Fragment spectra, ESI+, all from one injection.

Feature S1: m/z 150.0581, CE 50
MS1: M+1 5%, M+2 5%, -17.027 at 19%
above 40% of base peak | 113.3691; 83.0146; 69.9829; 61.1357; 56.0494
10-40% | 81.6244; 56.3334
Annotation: Ion C5H12NO2S+, likely [M+H]+ of C5H11NO2S; structure open. Some main peaks are unassigned, so the spectrum may be mixed. Retention time: 17.0 min.

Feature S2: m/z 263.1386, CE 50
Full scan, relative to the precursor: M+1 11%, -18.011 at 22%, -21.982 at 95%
above 40% of base peak | 70.0650 [C4H8N+ (C10H11NO3 lost)]
10-40% | 228.4180
below 10% | 94.4855; 86.0963 [C5H12N+ (C9H7NO3 lost)]; 81.4864; 60.3674
Annotation: Tentative composition C14H19N2O3+. Retention time: 16.9 min.
Candidates for C14H18N2O3 [M+H]+, with the chance of each: Prolylyphenylalanine, O=C(O)C(Cc1ccccc1)NC(=O)C1CCCN1: 29%; not listed: 71%

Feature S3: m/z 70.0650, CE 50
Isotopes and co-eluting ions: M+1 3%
above 40% of base peak | 70.0650 [C4H8N+ (precursor)]
below 10% | 68.0493; 43.0541 [C3H7+ (HCN lost)]
Annotation: Composition C4H8N+; not identified further. Retention time: 17.0 min.

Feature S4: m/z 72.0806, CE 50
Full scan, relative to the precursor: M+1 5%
above 40% of base peak | 72.0807 [C4H10N+ (precursor)]; 55.0541 [C4H7+ (NH3 lost)]
10-40% | 57.0572
Annotation: Composition C4H10N+; not identified further. May be an in-source fragment. Retention time: 16.9 min.

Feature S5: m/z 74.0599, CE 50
above 40% of base peak | 74.0599 [C3H8NO+ (precursor)]; 56.0494 [C3H6N+ (H2O lost)]
10-40% | 57.0334 [C3H5O+ (NH3 lost)]
below 10% | 46.0649 [C2H8N+ (CO lost)]
Annotation: Ion C3H8NO+, likely [M+H]+ of C3H7NO; structure open. Retention time: 17.0 min.
Candidates for C3H7NO [M+H]+, with the chance of each: Aminoacetone, CC(=O)CN: 39%; Propanamide, CCC(N)=O: 9%; 2-aminoprop-2-en-1-ol, C=C(N)CO: 3%; not listed: 49%

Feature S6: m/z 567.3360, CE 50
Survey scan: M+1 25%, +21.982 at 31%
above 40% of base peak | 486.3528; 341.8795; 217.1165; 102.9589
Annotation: Tentative composition C24H43N10O6+. This ion alone may not settle the call. Retention time: 17.0 min.

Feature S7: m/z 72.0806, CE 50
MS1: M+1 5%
above 40% of base peak | 72.0807 [C4H10N+ (precursor)]; 55.0541 [C4H7+ (NH3 lost)]
10-40% | 57.0572
Annotation: Composition C4H10N+; not identified further. May be an in-source fragment. Retention time: 17.0 min.

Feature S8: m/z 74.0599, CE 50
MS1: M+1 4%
above 40% of base peak | 74.0599 [C3H8NO+ (precursor)]; 57.0334 [C3H5O+ (NH3 lost)]; 56.0494 [C3H6N+ (H2O lost)]
below 10% | 46.0650 [C2H8N+ (CO lost)]
Annotation: Ion C3H8NO+, likely [M+H]+ of C3H7NO; structure open. Retention time: 16.9 min.
Candidates for C3H7NO [M+H]+, with the chance of each: Aminoacetone, CC(=O)CN: 39%; Propanamide, CCC(N)=O: 9%; 2-aminoprop-2-en-1-ol, C=C(N)CO: 3%; not listed: 49%

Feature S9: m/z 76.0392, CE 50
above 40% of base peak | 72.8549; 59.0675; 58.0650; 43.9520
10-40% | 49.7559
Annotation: Tentative composition C2H6NO2+. Some main peaks are unassigned, so the spectrum may be mixed. Retention time: 16.9 min.

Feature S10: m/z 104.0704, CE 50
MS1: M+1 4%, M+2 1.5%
above 40% of base peak | 61.0106; 56.0494 [C3H6N+ (CH4O2 lost)]
10-40% | 58.0650 [C3H8N+ (CH2O2 lost)]
below 10% | 104.0707 [C4H10NO2+ (precursor)]; 87.0441 [C4H7O2+ (NH3 lost)]; 74.0598 [C3H8NO+ (CH2O lost)]; 69.0337 [C4H5O+ (H2O + NH3 lost)]; 57.0334 [C3H5O+ (CH5NO lost)]
Annotation: Ion C4H10NO2+, likely [M+H]+ of C4H9NO2; structure open. Retention time: 16.9 min.
Candidates for C4H9NO2 [M+H]+, with the chance of each: (3-aminooxetan-3-yl)methanol, NC1(CO)COC1: 11%; not listed: 89%

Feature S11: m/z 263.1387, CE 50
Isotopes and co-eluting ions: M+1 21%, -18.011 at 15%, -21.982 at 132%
above 40% of base peak | 70.0650 [C4H8N+ (C10H11NO3 lost)]
10-40% | 228.4035
below 10% | 228.4346; 160.1949; 148.3102; 146.0618; 62.4581; 55.5897
Annotation: Tentative composition C14H19N2O3+. Retention time: 17.0 min.
Candidates for C14H18N2O3 [M+H]+, with the chance of each: Prolylyphenylalanine, O=C(O)C(Cc1ccccc1)NC(=O)C1CCCN1: 29%; not listed: 71%

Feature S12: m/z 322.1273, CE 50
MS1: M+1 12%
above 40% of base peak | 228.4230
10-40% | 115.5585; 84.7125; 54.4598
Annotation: Composition C12H21KN5O3+; not identified further. This ion alone may not settle the call. Some main peaks are unassigned, so the spectrum may be mixed. Retention time: 17.0 min.

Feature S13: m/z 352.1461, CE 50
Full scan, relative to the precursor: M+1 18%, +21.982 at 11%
above 40% of base peak | 280.1613 [C15H20F2N3+ (C2O3 lost)]; 83.9773; 70.0650 [C4H8N+]
Annotation: Tentative composition C17H20F2N3O3+. Retention time: 16.9 min.

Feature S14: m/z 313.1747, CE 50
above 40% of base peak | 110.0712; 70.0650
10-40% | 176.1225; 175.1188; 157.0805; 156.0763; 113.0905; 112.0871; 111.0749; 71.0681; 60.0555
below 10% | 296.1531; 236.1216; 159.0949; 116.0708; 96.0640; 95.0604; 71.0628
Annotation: By mass alone: 116.0708 C5H10NO2+, 112.0871 C5H10N3+, 110.0712 C5H8N3+, 95.0604 C5H7N2+, 70.0650 C4H8N+. Possible markers: 110.0712 (histidine immonium), 70.0650 (proline immonium). The spectrum may be mixed. Retention time: 17.0 min.

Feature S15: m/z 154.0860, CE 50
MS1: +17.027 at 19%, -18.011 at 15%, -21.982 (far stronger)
above 40% of base peak | 154.0858 [C8H12NO2+ (precursor)]
10-40% | 136.0753 [C8H10NO+ (H2O lost)]; 108.0809 [C7H10N+ (CH2O2 lost)]; 56.0115; 55.0544 [C4H7+ (C4H5NO2 lost)]
Annotation: Ion C8H12NO2+, likely [M+H]+ of C8H11NO2; structure open. Retention time: 16.9 min.
Candidates for C8H11NO2 [M+H]+, with the chance of each: 2-(hydroxymethyl)-3,5-dimethyl-3H-pyridin-4-one, CC1=CN=C(CO)C(C)C1=O: 7%; 3-amino-5-hydroxy-5-prop-2-enylcyclopent-2-en-1-one, C=CCC1(O)CC(N)=CC1=O: 3%; not listed: 90%

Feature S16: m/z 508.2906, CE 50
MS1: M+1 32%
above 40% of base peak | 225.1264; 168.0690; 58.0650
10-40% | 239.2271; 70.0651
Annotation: By mass alone: 70.0651 C4H8N+, 58.0650 C3H8N+. Possible markers: 70.0651 (proline immonium). Retention time: 17.0 min.

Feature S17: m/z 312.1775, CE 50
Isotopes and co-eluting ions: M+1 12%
above 40% of base peak | 110.0712 [C5H8N3+]; 70.0650 [C4H8N+]
10-40% | 312.1782 [C12H22N7O3+ (precursor)]; 175.1189 [C6H15N4O2+ (C6H7N3O lost)]; 156.0768 [C6H10N3O2+ (C6H12N4O lost)]; 112.0868 [C5H10N3+]; 60.0555
below 10% | 158.0922 [C6H12N3O2+ (C6H10N4O lost)]; 157.1081 [C6H13N4O+ (C6H9N3O2 lost)]; 140.0819 [C6H10N3O+ (C6H12N4O2 lost)]; 130.0973 [C5H12N3O+ (C7H10N4O2 lost)]; 116.0705 [C5H10NO2+ (C7H12N6O lost)]; 95.0604 [C5H7N2+]; 83.0603 [C4H7N2+]
Annotation: [M+H]+ of C12H21N7O3; a weak lead is arginylhistidine, N=C(N)NCCCC(N)C(=O)NC(Cc1cnc[nH]1)C(=O)O or something close to it. Retention time: 17.0 min.
Candidates for C12H21N7O3 [M+H]+, with the chance of each: arginylhistidine, N=C(N)NCCCC(N)C(=O)NC(Cc1cnc[nH]1)C(=O)O: 32%; histidylarginine, NC(N)=NCCCC(NC(=O)C(N)Cc1cnc[nH]1)C(=O)O: 5%; not listed: 63%

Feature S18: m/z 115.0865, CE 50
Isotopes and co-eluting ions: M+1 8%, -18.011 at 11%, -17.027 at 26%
above 40% of base peak | 70.0650 [C4H8N+ (CH3NO lost)]
10-40% | 115.0865 [C5H11N2O+ (precursor)]
Annotation: Composition C5H11N2O+; not identified further. Likely class: Carboxylic acids and derivatives. Retention time: 17.0 min.
Candidates, with the chance of each: 3-aminopiperidin-2-one, NC1CCCNC1=O as [M+H]+: 27%; Ornithine, NCCCC(N)C(=O)O as [M+H-H2O]+: 27%; prolinamide, NC(=O)C1CCCN1 as [M+H]+: 7%; not listed: 39%

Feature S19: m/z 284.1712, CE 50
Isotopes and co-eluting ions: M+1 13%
above 40% of base peak | 156.0766 [C6H10N3O2+ (C6H12N2O lost)]; 110.0711 [C5H8N3+ (C7H14N2O3 lost)]; 84.0807 [C5H10N+]
below 10% | 129.1023 [C6H13N2O+ (C6H9N3O2 lost)]; 95.0603 [C5H7N2+ (C7H15N3O3 lost)]; 83.0602 [C4H7N2+]
Annotation: Likely lysylhistidine, NCCCCC(N)C(=O)NC(Cc1cnc[nH]1)C(=O)O or a close isomer (C12H21N5O3, [M+H]+). Retention time: 17.0 min.
Candidates for C12H21N5O3 [M+H]+, with the chance of each: lysylhistidine, NCCCCC(N)C(=O)NC(Cc1cnc[nH]1)C(=O)O: 72%; not listed: 28%

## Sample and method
Sample origin: Escherichia coli
MS platform: Thermo Orbitrap Exploris 240
This injection: time: 4 h; dose: 4x MIC; strain: clinical isolate; material: culture supernatant
Data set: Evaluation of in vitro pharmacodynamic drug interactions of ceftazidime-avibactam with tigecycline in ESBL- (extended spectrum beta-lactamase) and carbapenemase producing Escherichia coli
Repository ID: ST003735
